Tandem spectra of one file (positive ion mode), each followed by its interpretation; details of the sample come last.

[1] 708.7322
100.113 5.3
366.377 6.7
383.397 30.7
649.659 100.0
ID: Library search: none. No formula scored well. Losses from the precursor: C3H9N to 649.659. Small ions: 100.113 C6H14N+. Elutes at 12.5 min.

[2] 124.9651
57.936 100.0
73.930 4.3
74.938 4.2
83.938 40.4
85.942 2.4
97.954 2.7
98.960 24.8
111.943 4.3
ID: Likely inorganic or metal-containing ion. (p = 0.80). Elutes at 14.2 min.

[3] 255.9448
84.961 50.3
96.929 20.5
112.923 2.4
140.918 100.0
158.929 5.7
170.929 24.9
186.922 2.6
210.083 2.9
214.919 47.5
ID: Likely inorganic or metal-containing ion. (p = 0.80). Elutes at 14.2 min.

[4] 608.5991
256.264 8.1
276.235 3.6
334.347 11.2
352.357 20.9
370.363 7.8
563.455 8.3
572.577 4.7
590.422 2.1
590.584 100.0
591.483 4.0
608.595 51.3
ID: Tentatively the lipid Cer 39:1;O2 (C39H77NO3, [M+H]+). (p = 0.59). Elutes at 12.4 min.
Peaks:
m/z 608.595 precursor
m/z 590.584 C39H76NO2+ loss of H2O
m/z 572.577 C39H74NO+ loss of 2 H2O
m/z 352.357 C23H46NO+
m/z 334.347 C23H44N+
m/z 256.264 C16H34NO+

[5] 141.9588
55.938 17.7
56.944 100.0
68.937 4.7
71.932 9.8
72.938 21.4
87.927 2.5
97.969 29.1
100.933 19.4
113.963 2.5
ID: Likely inorganic or metal-containing ion. (p = 0.80). Elutes at 14.2 min.

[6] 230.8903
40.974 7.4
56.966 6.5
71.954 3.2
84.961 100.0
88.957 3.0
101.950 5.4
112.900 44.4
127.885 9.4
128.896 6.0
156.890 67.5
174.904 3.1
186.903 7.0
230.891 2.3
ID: Likely inorganic or metal-containing ion. (p = 0.80). Elutes at 14.2 min.

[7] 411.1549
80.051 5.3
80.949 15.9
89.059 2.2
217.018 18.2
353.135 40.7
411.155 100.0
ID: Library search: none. No formula scored well. Small ions: 89.059 C4H9O2+, 80.051 C5H6N+. Elutes at 14.0 min.

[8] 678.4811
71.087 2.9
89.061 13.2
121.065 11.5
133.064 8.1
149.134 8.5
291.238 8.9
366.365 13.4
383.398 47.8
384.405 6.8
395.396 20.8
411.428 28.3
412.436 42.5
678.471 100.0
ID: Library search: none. No formula scored well. Small ions: 149.134 C11H17+, 89.061 C4H9O2+. Elutes at 13.2 min.

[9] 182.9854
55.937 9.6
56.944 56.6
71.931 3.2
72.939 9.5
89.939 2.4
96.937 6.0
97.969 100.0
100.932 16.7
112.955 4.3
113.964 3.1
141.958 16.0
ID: Reads as iron adduct ion (FeC5H7N2O2+). (p = 0.81). Elutes at 14.2 min.

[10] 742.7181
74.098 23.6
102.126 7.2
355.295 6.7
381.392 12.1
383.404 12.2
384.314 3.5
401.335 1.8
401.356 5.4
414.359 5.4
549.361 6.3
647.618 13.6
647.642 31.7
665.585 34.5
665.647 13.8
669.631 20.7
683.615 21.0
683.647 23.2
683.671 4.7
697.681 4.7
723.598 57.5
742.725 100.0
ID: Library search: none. No formula scored well. Losses from the precursor: C3H9N to 683.647. Small ions: 74.098 C4H12N+. Elutes at 12.5 min.

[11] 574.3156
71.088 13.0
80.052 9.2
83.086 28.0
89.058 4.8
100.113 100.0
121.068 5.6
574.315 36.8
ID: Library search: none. No formula scored well. Small ions: 100.113 C6H14N+, 83.086 C6H11+. Elutes at 13.6 min.

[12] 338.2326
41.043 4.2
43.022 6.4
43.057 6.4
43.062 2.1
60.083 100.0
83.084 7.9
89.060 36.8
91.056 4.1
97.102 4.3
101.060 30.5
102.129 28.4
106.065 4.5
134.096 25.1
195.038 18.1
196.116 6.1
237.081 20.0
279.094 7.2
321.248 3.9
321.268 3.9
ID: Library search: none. No formula scored well. Small ions: 102.129 C6H16N+, 89.060 C4H9O2+. Elutes at 13.8 min.

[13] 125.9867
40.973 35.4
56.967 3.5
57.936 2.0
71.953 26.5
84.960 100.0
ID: Likely inorganic or metal-containing ion. (p = 0.80). Elutes at 14.1 min.

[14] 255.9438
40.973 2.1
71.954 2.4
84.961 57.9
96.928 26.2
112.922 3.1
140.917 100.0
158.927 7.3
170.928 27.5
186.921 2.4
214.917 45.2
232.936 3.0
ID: Likely inorganic or metal-containing ion. (p = 0.80). Elutes at 14.1 min.

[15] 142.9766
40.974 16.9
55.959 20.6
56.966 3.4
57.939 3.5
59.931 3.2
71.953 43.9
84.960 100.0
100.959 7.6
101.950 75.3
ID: Likely inorganic or metal-containing ion. (p = 0.80). Elutes at 14.1 min.

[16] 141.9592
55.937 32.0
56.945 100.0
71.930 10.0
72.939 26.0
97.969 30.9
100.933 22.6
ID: Likely inorganic or metal-containing ion. (p = 0.80). Elutes at 14.2 min.

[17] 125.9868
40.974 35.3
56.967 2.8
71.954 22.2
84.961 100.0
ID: Likely inorganic or metal-containing ion. This scan alone may not settle the call. (p = 0.70). Elutes at 14.2 min.

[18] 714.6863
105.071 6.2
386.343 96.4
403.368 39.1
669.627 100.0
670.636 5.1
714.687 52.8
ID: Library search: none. Formula candidates: C46H88N3O2+ (score 0.09, explains 90%). Losses from the precursor: C2H7N to 669.627. Small ions: 105.071 C8H9+. Elutes at 12.4 min.

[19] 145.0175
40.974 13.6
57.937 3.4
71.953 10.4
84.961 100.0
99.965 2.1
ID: Likely inorganic or metal-containing ion. (p = 0.80). Elutes at 14.1 min.

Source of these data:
Source given for the study: unidentified soil organisms
Instrument: TripleTOF 5600
Method: positive mode, TripleTOF 5600
Material: soil
Dataset: Nitrogen deposition soil samples
Tags: untargeted soil metabolomics
MassIVE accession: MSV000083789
